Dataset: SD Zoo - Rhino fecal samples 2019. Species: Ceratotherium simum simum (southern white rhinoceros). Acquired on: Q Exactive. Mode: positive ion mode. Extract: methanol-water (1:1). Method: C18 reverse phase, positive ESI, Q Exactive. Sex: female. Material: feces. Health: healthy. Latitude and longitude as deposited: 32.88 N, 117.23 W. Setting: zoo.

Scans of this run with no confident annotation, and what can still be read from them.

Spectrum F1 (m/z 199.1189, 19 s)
(153.0659, 100.0) "C7H9N2O2+", (181.1097, 72.4),
(135.0553, 50.3) "C7H7N2O+", (182.0792, 34.9),
(70.0655, 34.4) "C4H8N+", (154.0973, 30.1) "C7H12N3O+",
(112.0507, 26.5) "C4H6N3O+", (181.0603, 24.8),
(156.9746, 16.7), (107.0603, 15.9) "C6H7N2+"
-> Best ion formula, uncertain: C8H15N4O2+.

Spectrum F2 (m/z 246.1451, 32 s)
(200.1270, 100.0), (246.1463, 76.4) "C10H20N3O4+ precursor",
(86.0967, 71.0) "C5H12N+", (166.0867, 56.9) "C9H12NO2+",
(212.0918, 48.5), (228.1238, 47.3),
(101.0597, 45.1) "C5H9O2+", (100.0759, 43.2) "C5H10NO+",
(141.1021, 40.9) "C7H13N2O+", (118.0863, 31.0) "C5H12NO2+"
-> Ion C10H20N3O4+, likely [M+H]+ of C10H19N3O4; structure open. Class: Carboxylic acids and derivatives.

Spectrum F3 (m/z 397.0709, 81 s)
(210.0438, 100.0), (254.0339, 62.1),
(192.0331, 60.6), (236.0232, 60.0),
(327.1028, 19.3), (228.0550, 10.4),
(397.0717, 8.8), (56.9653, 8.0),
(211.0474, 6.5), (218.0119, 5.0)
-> Ranked ion formulas (unconfirmed): C16H17N2O8S+ (score 0.13, explains 78%). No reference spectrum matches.

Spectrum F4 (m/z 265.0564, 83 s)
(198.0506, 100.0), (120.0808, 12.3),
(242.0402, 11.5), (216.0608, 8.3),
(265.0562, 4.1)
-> Ranked ion formulas (unconfirmed): C13H14ClN2S+ (score 0.87, explains 55%). The first would be C13H13ClN2S as [M+H]+. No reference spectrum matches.

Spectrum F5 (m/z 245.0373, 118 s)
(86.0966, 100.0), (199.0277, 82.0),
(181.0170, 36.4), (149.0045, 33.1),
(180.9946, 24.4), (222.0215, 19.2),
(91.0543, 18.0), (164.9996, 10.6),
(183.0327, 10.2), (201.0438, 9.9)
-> By mass alone: 91.0543 C7H7+. No confident formula. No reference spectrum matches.

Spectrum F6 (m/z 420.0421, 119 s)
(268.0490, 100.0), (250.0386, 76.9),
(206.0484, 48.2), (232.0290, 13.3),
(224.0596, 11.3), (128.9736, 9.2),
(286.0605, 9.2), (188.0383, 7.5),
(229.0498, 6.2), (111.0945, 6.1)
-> Ranked ion formulas (unconfirmed): C18H15ClN3O5S+ (score 0.62, explains 95%). The first would be C18H14ClN3O5S as [M+H]+. Under C18H15ClN3O5S+: main product ions: 268.0490 C11H11ClN3O3+, 250.0386 C11H9ClN3O2+, 229.0498 C13H9O4+, 188.0383 C7H10NO3S+, 128.9736 C5H2ClO2+. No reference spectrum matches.

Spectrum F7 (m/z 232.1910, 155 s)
(214.1802, 100.0) "C12H24NO2+", (130.0652, 45.5),
(232.1909, 36.3) "C12H26NO3+ precursor", (161.1325, 21.5) "C12H17+",
(95.0855, 19.8) "C7H11+", (81.0701, 15.5) "C6H9+",
(153.0287, 12.1), (69.0702, 12.0) "C5H9+",
(179.1430, 11.8) "C12H19O+", (215.1843, 10.7)
-> Ion C12H26NO3+, likely [M+H]+ of C12H25NO3; structure open.

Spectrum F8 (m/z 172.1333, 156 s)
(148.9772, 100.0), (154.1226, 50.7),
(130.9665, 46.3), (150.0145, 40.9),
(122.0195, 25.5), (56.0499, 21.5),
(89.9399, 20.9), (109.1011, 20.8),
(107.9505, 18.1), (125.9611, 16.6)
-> Best ion formula, uncertain: C9H18NO2+. Much of the strong signal is not assigned to this ion.

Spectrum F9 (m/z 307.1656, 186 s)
(164.0707, 100.0) "C9H10NO2+", (138.0914, 44.4) "C8H12NO+",
(182.0817, 28.1) "C9H12NO3+", (152.0707, 19.4) "C8H10NO2+",
(136.0758, 14.1) "C8H10NO+", (289.1815, 7.8),
(149.0969, 5.9) "C10H13O+", (170.0811, 5.7) "C8H12NO3+",
(84.0814, 5.6) "C5H10N+", (93.0699, 5.2) "C7H9+"
-> Best ion formula, uncertain: C16H23N2O4+.

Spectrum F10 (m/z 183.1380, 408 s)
(183.1382, 100.0) "C11H19O2+ precursor", (71.0131, 59.2) "C3H3O2+",
(118.9673, 24.8), (113.0597, 24.2) "C6H9O2+",
(123.0805, 21.9) "C8H11O+", (99.0443, 15.9) "C5H7O2+",
(57.0703, 15.9) "C4H9+", (95.0855, 14.4) "C7H11+",
(81.0703, 14.3) "C6H9+", (55.0548, 13.3) "C4H7+"
-> Ion C11H19O2+, likely [M+H]+ of C11H18O2; structure open.
Chance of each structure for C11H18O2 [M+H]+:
- 2-hexyl-2,3-dihydropyran-4-one, CCCCCCC1CC(=O)C=CO1 (13%)
- 4-hexyl-3-hydroxycyclopent-2-en-1-one, CCCCCCC1CC(=O)C=C1O (4%)
- 2-methyl-2-pentyl-3H-pyran-4-one, CCCCCC1(C)CC(=O)C=CO1 (4%)
- 3-methyl-2-pentyl-2,3-dihydropyran-4-one, CCCCCC1OC=CC(=O)C1C (3%)
- other (76%)

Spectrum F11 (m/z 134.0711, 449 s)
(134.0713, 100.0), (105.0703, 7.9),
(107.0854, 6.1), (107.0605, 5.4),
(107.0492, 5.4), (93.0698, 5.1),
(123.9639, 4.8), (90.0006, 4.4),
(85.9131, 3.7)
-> Best ion formula, uncertain: C7H8N3+.
